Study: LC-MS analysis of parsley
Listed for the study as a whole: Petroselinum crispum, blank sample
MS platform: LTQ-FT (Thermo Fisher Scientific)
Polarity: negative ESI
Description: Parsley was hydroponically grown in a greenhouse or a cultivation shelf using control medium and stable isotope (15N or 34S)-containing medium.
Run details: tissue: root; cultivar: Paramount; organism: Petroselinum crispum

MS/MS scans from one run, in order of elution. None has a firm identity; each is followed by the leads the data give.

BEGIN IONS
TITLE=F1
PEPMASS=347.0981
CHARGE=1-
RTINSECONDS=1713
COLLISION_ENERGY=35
197.1168 22
211.8187 20
301.0930 999 C13H17O8- (loss of CH2O2)
END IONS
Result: Ion formula probably C14H19O10-. Confidence 0.63.

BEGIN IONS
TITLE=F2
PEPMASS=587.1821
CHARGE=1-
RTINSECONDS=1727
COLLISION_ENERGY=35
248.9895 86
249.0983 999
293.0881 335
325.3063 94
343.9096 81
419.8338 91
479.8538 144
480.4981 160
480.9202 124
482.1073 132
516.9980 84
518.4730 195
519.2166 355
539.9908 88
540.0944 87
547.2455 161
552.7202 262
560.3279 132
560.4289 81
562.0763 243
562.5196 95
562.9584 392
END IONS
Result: Ion formula probably C22H35O18-. Much of the strong signal is not assigned to this ion.

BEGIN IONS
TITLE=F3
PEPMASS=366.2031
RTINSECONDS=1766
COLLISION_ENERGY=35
160.0405 999 C9H6NO2-
204.0304 85
249.1497 26
320.1979 48 C17H26N3O3- (loss of CH2O2)
320.9583 66
END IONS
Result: Ion formula probably C18H28N3O5-. Confidence 0.55.

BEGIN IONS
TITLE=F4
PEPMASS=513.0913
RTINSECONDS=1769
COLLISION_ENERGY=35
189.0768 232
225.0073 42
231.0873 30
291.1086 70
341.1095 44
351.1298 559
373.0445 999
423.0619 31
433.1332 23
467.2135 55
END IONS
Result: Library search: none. Ranked ion formulas (unconfirmed): C18H25O15S- 0.32. The spectrum may be mixed.

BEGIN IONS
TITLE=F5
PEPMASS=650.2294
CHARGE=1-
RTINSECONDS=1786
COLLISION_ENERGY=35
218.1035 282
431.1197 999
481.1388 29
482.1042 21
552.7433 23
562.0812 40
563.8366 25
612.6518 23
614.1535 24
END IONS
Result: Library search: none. Ranked ion formulas (unconfirmed): C27H40NO17- 0.75. Top candidate: [M-H]- of C27H41NO17. Under C27H40NO17-: assigned ions: 431.1197 C18H23O12-, 218.1035 C9H16NO5-.

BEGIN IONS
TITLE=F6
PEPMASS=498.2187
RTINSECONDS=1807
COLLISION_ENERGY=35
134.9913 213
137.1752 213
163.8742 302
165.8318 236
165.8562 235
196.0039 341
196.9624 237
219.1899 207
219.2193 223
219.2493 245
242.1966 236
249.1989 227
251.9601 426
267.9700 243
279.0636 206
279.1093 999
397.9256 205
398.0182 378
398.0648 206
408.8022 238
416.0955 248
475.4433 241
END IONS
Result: Ion formula probably C20H36NO13-. Much of the strong signal is not assigned to this ion.

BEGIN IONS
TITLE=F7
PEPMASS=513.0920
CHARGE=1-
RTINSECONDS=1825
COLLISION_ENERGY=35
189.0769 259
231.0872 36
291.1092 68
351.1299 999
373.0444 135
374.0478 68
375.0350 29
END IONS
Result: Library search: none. Ranked ion formulas (unconfirmed): C18H25O15S- 0.16.

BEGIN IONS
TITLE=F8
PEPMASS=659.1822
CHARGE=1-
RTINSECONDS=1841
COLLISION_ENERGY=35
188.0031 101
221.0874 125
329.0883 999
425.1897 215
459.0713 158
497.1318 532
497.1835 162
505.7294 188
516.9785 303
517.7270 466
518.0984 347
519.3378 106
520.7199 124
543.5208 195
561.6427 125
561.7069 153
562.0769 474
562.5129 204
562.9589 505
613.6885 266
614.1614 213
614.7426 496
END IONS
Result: Ion formula probably C28H35O18-. Much of the strong signal is not assigned to this ion.

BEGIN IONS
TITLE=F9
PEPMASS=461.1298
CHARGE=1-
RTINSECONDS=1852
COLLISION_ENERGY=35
193.0354 324 C6H9O7-
337.0778 694 C12H17O11-
355.0884 999 C12H19O12-
END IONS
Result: Ion formula probably C19H25O13-. Confidence 0.66.

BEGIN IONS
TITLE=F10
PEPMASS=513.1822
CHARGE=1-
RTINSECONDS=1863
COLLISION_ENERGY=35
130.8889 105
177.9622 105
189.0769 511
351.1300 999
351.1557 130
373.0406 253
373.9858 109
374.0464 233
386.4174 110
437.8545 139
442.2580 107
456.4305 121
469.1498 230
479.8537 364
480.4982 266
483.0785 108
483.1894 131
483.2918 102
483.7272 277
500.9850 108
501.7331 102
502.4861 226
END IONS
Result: Ion formula probably C20H33O15-. Much of the strong signal is not assigned to this ion.

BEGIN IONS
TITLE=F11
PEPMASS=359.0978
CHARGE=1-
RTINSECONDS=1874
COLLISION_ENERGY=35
188.0041 33
280.8617 20
306.7895 25
313.0931 999 C14H17O8- (loss of CH2O2)
END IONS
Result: Ion formula probably C15H19O10-. Confidence 0.68.

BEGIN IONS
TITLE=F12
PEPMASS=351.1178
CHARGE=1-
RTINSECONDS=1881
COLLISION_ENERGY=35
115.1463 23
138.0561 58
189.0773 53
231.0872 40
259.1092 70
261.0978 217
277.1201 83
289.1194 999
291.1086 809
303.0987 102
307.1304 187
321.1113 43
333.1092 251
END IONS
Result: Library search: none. Ranked ion formulas (unconfirmed): C17H20FN2O3S- 0.29.

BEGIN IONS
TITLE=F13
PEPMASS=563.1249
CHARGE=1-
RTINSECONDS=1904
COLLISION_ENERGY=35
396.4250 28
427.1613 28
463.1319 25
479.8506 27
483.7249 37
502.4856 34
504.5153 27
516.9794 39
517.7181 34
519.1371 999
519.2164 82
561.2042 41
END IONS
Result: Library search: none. Ranked ion formulas (unconfirmed): C22H27O17- 0.55. Top candidate: [M-H]- of C22H28O17. Neutral losses: CO2 to 519.1371.

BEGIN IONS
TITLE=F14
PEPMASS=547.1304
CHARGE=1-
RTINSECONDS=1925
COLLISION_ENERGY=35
158.8997 33
181.9972 33
182.0306 32
245.8099 51
263.2129 72
297.8442 55
325.1467 80
369.2498 41
374.1271 44
374.2626 40
403.0548 36
419.6813 44
466.7919 65
502.1637 43
502.4900 90
503.1417 999 C21H27O14- (loss of CO2)
503.3294 31
512.2158 71
532.4711 32
532.6642 36
535.9564 48
536.0977 46
END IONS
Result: Ion formula probably C22H27O16-. Confidence 0.57.

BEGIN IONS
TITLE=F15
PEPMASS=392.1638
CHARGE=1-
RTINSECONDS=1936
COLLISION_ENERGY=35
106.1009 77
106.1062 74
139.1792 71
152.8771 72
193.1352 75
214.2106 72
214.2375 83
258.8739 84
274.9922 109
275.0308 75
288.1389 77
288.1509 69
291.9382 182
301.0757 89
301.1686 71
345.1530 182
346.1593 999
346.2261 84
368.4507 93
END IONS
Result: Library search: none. Ranked ion formulas (unconfirmed): C19H26N3O4S- 0.17. Neutral losses: CH2O2 to 346.1593.

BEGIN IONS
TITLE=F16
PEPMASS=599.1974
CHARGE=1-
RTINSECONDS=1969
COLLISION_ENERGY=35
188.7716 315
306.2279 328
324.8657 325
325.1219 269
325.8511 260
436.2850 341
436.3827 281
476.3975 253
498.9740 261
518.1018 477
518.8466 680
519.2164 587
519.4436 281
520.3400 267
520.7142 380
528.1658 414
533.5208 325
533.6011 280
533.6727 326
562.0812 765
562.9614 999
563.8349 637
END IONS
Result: Ion formula probably C27H35O15-. Much of the strong signal is not assigned to this ion.

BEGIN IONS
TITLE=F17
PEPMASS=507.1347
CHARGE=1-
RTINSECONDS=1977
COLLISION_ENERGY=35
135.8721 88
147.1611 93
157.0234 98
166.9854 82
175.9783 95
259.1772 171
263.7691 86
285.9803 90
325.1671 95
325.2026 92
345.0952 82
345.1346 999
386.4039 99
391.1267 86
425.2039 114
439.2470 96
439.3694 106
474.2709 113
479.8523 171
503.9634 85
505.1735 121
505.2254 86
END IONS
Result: Ion formula probably C20H27O15-. Confidence 0.66.

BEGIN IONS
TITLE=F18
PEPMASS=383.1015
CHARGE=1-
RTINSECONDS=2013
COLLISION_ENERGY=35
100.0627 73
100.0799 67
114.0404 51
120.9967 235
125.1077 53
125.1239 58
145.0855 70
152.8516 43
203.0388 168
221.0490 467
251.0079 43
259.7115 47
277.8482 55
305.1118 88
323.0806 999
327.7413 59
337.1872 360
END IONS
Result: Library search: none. Formula: undetermined. Neutral losses: C2H4O2 to 323.0806, C6H10O5 to 221.0490, C6H12O6 to 203.0388.

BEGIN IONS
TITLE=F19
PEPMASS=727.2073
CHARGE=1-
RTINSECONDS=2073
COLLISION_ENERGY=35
482.1038 21
516.9777 41
517.7236 36
562.0759 38
562.9590 42
565.1572 999 C26H29O14-
614.1928 34
614.7505 25
615.7924 23
674.4877 20
END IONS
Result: Ion formula probably C32H39O19-. Confidence 0.80.

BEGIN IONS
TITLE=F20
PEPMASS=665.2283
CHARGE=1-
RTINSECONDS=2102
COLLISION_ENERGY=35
221.0662 89 C8H13O7-
315.1447 100 C15H23O7-
341.1237 96 C16H21O8-
343.1397 24
459.1864 93 C21H31O11-
460.1906 29
477.1972 82 C21H33O12-
478.2005 21
485.1659 45 C22H29O12-
503.1761 999 C22H31O13-
504.1799 204
505.1917 243 C22H33O13-
506.1955 46
521.1866 212 C22H33O14-
522.1897 40
575.1980 26
621.2400 97 C27H41O16- (loss of CO2)
622.2438 35
END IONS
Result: Ion formula probably C28H41O18-. Confidence 0.56.

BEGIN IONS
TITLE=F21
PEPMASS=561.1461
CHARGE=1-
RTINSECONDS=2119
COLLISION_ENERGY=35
170.1085 23
247.7770 25
248.7400 26
253.2528 28
384.0164 24
481.1414 88
482.4236 25
494.8377 27
505.1949 31
505.5520 23
505.5727 24
515.1396 34
515.2604 22
516.4043 34
516.8564 28
516.9771 117
517.1572 999 C22H29O14- (loss of CO2)
517.2703 25
517.5825 23
518.8402 53
519.2199 99
550.7772 27
END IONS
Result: Ion formula probably C23H29O16-. Confidence 0.59.

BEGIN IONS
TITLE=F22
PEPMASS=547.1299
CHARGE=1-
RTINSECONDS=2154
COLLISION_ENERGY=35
290.9221 30
298.7803 23
397.0987 46 C14H21O13-
408.1504 24
450.5100 44
483.0727 38
483.7237 39
497.4064 21
501.9702 23
502.5213 26
503.0329 28
503.0686 21
503.1418 999 C21H27O14- (loss of CO2)
516.9791 75
517.0343 22
517.4703 21
517.8386 22
518.8412 31
519.2160 86
519.5974 31
END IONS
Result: Ion formula probably C22H27O16-. Confidence 0.57.
